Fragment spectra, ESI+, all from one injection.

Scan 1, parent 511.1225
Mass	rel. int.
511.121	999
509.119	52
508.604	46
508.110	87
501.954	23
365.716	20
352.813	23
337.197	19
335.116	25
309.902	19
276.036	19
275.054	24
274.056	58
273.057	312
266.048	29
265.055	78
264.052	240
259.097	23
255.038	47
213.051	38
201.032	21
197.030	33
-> Best ion formula, uncertain: C24H24NaO11+. RT 225 s.

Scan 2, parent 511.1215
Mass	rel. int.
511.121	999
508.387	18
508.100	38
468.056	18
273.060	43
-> Best ion formula, uncertain: C24H24NaO11+. RT 207 s.

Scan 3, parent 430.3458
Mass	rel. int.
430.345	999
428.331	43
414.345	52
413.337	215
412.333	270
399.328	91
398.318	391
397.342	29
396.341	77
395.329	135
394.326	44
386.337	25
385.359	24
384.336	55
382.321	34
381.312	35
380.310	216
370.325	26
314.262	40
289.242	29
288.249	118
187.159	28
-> Losses from the precursor: H2O to 412.333, CH4O to 398.318, 2 H2O to 394.326. Formula candidates: C24H49NO3P+ (score 0.29, explains 67%). RT 198 s.

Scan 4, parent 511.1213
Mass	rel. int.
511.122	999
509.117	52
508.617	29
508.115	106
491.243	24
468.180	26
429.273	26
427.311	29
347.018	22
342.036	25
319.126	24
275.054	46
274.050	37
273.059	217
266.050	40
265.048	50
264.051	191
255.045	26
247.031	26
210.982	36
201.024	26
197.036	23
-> Best ion formula, uncertain: C24H24NaO11+. A better scan would help confirm this. RT 239 s.

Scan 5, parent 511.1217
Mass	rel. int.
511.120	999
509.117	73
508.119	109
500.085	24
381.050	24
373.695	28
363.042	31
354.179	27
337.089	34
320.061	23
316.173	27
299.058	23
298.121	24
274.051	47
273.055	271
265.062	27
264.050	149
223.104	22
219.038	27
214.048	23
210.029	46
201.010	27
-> Best ion formula, uncertain: C24H24NaO11+. A better scan would help confirm this. RT 229 s.

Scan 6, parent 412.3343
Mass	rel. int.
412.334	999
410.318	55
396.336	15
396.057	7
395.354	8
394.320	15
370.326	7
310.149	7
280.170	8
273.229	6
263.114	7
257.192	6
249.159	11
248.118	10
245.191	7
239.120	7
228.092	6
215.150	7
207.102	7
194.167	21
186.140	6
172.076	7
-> Best ion formula, uncertain: C26H42N3O+. A better scan would help confirm this. RT 193 s.

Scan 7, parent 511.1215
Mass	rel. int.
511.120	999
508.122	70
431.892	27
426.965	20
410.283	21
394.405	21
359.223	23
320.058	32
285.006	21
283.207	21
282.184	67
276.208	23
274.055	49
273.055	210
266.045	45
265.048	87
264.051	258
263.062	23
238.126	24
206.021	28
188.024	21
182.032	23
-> Best ion formula, uncertain: C24H24NaO11+. A better scan would help confirm this. RT 229 s.

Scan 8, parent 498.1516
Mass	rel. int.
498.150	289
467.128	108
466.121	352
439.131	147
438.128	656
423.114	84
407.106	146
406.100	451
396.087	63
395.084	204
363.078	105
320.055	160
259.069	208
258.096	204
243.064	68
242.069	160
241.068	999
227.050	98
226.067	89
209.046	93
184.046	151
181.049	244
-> Losses from the precursor: CH4O to 466.121, C2H4O2 to 438.128. RT 175 s.

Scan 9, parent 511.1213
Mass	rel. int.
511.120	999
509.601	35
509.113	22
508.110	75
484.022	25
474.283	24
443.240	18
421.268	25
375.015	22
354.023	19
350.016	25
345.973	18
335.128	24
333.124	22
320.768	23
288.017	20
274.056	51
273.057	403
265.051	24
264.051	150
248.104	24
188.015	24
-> Best ion formula, uncertain: C24H24NaO11+. A better scan would help confirm this. RT 238 s.

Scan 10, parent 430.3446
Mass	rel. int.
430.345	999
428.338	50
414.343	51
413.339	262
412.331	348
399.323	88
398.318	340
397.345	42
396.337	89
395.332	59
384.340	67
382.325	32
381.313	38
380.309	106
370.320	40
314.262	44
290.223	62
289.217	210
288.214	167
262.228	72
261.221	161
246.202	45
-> Best ion formula, uncertain: C26H44N3O2+. RT 194 s.
Peaks:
- 261.221 = C18H29O+
- 262.228 = C16H28N3+
- 289.217 = C19H29O2+
- 370.320 = C24H40N3+ (loss of C2H4O2)
- 380.309 = C25H38N3+ (loss of CH6O2)
- 382.325 = C25H40N3+ (loss of CH4O2)
- 384.340 = C25H42N3+ (loss of CH2O2)
- 398.318 = C25H40N3O+ (loss of CH4O)
- 412.331 = C26H42N3O+ (loss of H2O)

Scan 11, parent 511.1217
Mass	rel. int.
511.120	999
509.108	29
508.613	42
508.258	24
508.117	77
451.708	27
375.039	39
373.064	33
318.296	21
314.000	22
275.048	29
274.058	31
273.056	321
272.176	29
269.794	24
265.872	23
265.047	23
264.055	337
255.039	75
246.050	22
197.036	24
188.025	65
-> Best ion formula, uncertain: C24H24NaO11+. A better scan would help confirm this. RT 226 s.
Peaks:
- 265.047 = C14H10NaO4+
- 511.120 = precursor

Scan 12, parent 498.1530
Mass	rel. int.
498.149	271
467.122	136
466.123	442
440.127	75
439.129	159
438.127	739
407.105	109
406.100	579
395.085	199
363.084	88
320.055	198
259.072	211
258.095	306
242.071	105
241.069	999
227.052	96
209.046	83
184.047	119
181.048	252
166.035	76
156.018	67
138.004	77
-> Losses from the precursor: CH4O to 466.123, C2H4O2 to 438.127. RT 179 s.

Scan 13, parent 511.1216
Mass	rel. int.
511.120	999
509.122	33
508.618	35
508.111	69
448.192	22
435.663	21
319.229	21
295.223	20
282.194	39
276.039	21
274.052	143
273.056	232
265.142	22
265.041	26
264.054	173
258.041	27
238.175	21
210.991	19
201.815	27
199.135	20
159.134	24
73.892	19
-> Best ion formula, uncertain: C24H24NaO11+. A better scan would help confirm this. RT 230 s.

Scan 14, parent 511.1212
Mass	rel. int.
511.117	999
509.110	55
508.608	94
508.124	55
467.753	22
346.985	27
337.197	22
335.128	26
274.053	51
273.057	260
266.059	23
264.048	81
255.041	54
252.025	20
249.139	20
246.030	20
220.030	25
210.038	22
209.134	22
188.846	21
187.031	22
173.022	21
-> Best ion formula, uncertain: C24H24NaO11+. A better scan would help confirm this. RT 242 s.
Peaks:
- 209.134 = C16H17+
- 273.057 = C9H14NaO8+
- 511.117 = precursor

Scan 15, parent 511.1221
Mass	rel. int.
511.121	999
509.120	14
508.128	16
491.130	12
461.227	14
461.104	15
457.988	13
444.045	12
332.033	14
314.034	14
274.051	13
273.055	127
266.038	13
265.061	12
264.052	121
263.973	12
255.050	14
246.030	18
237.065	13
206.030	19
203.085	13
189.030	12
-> Best ion formula, uncertain: C24H24NaO11+. RT 209 s.
Peaks:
- 203.085 = C16H11+
- 255.050 = C11H11O7+
- 265.061 = C18H10NaO+
- 511.121 = precursor

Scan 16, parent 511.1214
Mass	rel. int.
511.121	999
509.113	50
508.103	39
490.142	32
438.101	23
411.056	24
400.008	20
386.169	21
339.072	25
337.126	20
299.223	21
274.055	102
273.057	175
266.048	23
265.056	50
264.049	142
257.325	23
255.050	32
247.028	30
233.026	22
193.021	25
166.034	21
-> Best ion formula, uncertain: C24H24NaO11+. A better scan would help confirm this. RT 241 s.
Peaks:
- 233.026 = C6H10NaO8+
- 247.028 = C5H11O11+
- 265.056 = C9H13O9+
- 273.057 = C9H14NaO8+
- 339.072 = C15H15O9+
- 511.121 = precursor

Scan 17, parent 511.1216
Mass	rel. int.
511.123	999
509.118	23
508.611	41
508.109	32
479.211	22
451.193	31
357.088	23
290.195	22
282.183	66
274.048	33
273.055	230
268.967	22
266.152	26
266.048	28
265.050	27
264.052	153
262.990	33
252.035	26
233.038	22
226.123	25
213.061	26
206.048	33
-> Best ion formula, uncertain: C24H24NaO11+. A better scan would help confirm this. RT 236 s.

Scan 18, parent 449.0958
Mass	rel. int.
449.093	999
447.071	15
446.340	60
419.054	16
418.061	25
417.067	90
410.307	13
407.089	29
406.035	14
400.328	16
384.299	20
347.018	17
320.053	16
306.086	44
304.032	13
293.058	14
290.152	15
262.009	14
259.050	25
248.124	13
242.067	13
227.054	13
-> Losses from the precursor: CH4O to 417.067, C5H7NO3 to 320.053. RT 173 s.

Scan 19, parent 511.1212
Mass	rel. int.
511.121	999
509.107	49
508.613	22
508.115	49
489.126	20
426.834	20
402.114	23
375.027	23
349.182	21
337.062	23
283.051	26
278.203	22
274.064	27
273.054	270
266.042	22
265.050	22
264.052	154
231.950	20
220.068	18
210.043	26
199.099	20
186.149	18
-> Best ion formula, uncertain: C24H24NaO11+. A better scan would help confirm this. RT 232 s.
Peaks:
- 265.050 = C16H9O4+
- 511.121 = precursor

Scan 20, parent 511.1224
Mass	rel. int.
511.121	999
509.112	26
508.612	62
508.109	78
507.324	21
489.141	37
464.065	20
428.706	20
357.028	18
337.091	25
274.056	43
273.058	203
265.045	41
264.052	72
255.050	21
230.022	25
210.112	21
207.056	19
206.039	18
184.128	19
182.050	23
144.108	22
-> Best ion formula, uncertain: C24H24NaO11+. RT 233 s.

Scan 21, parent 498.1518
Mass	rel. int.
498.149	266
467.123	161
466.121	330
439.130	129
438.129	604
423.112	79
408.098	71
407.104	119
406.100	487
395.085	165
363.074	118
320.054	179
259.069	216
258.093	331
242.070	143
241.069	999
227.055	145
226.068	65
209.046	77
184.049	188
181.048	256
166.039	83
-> Losses from the precursor: C2H4O2 to 438.129. Formula candidates: C24H24N3O9+ (score 0.19, explains 93%). RT 178 s.

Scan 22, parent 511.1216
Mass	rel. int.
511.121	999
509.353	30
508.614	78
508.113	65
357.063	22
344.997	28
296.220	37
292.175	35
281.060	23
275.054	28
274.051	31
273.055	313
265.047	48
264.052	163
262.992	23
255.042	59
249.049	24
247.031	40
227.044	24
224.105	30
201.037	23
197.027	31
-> Best ion formula, uncertain: C24H24NaO11+. RT 243 s.
Peaks:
- 201.037 = C6H10NaO6+
- 247.031 = C5H11O11+
- 265.047 = C14H10NaO4+
- 357.063 = C18H13O8+
- 511.121 = precursor

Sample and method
Mass spectrometer: microQTOF
Run type: standard
Method: microQTOF
Title: Freshwater Cyanobacteria Standards University of Hawaii at Manoa
MassIVE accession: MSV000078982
